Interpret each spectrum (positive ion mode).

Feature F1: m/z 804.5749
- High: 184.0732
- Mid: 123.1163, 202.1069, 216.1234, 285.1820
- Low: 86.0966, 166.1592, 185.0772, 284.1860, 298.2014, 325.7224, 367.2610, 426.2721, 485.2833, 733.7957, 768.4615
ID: Ion formula probably C43H83NO10P+. The spectrum may be mixed. Observed at 6.3 min. CE 30.
Peak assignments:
- m/z 123.1163 C9H15+
- m/z 184.0732 C5H15NO4P+
- m/z 202.1069 C9H16NO4+
- m/z 216.1234 C10H18NO4+
- m/z 285.1820 C12H30O5P+

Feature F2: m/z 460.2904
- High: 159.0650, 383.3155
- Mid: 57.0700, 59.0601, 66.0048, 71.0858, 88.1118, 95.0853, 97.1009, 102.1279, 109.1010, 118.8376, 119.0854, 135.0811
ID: Ion formula probably C23H42NO8+. The call may need more than this one scan. The spectrum may be mixed. Observed at 6.3 min. CE 30.
Peak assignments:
- m/z 57.0700 C4H9+
- m/z 71.0858 C5H11+
- m/z 95.0853 C7H11+
- m/z 97.1009 C7H13+
- m/z 109.1010 C8H13+
- m/z 119.0854 C9H11+
- m/z 135.0811 C9H11O+
- m/z 159.0650 C7H11O4+

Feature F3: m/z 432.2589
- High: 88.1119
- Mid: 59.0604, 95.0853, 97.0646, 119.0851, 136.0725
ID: By mass alone: 119.0851 C9H11+, 97.0646 C6H9O+, 95.0853 C7H11+, 88.1119 C5H14N+, 59.0604 C2H7N2+. Formula: undetermined. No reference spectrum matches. The spectrum may be mixed. Observed at 6.3 min. CE 30.

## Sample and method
Species: Caenorhabditis elegans
Acquired on: Thermo Orbitrap ID-X Tribrid
Run details: method: positive mode lipidomics, C18; genotype: osm-8(dr170) ptr-23(dr180) double mutant; time: day 1 adult; medium: NGM plates with OP50, 51 mM NaCl; material: whole worms (day 1 adults); chromatography: Reversed phase; Thermo Accucore Vanquish C18+ UHPLC (100 x 2.1mm, 1.5um)
Project: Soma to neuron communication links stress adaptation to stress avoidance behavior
